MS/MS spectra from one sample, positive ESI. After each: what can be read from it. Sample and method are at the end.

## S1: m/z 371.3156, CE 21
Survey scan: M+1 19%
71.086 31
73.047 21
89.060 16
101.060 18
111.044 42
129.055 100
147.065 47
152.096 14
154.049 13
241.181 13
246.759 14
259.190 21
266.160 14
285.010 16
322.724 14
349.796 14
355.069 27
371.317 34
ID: Likely Di(2-ethylhexyl) adipate, CCCCC(CC)COC(=O)CCCCC(=O)OCC(CC)CCCC (C22H42O4, [M+H]+). This scan alone may not settle the call. Eluted at 19.5 min.
Chance of each structure for C22H42O4 [M+H]+: Di(2-ethylhexyl) adipate, CCCCC(CC)COC(=O)CCCCC(=O)OCC(CC)CCCC 0.70; Dioctyl adipate, CCCCCCCCOC(=O)CCCCC(=O)OCCCCCCCC 0.06; something else 0.24
Peak formulas, by exact mass: m/z 371.317 C22H43O4+ precursor; m/z 259.190 C14H27O4+ (piece *OC(=O)CCCCC(=O)OCC(CC)CCCC); m/z 147.065 C6H11O4+; m/z 129.055 C6H9O3+; m/z 111.044 C6H7O2+; m/z 101.060 C5H9O2+; m/z 71.086 C5H11+

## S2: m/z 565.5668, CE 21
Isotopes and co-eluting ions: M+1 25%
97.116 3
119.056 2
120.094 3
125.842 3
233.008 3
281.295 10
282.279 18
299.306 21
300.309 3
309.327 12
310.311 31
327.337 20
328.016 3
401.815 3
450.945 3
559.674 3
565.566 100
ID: [M+H]+ of C36H72N2O2; probably N-[2-(hexadecanoylamino)ethyl]octadecanamide, CCCCCCCCCCCCCCCCCC(=O)NCCNC(=O)CCCCCCCCCCCCCCC or a near isomer. Eluted at 19.5 min.
Chance of each structure for C36H72N2O2 [M+H]+: N-[2-(hexadecanoylamino)ethyl]octadecanamide, CCCCCCCCCCCCCCCCCC(=O)NCCNC(=O)CCCCCCCCCCCCCCC 0.71; something else 0.29
Peak formulas, by exact mass: m/z 565.566 C36H73N2O2+ precursor; m/z 327.337 C20H43N2O+; m/z 310.311 C20H40NO+; m/z 309.327 C20H41N2+; m/z 299.306 C18H39N2O+; m/z 282.279 C18H36NO+; m/z 281.295 C18H37N2+; m/z 120.094 C9H12+•

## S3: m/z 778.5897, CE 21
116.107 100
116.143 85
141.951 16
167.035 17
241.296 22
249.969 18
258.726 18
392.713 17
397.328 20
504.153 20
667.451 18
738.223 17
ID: No formula scored well. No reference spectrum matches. Eluted at 19.5 min.

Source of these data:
Organism or sample type: Homo sapiens; human cytomegalovirus
Mass spectrometer: Thermo Orbitrap Exploris 240
Material: cultured primary fibroblast cells
Method: positive mode, reversed phase C18
Time: 72 hours post infection
Strain: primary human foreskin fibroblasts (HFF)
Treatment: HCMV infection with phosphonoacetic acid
Dose: 100 ug/mL
Study: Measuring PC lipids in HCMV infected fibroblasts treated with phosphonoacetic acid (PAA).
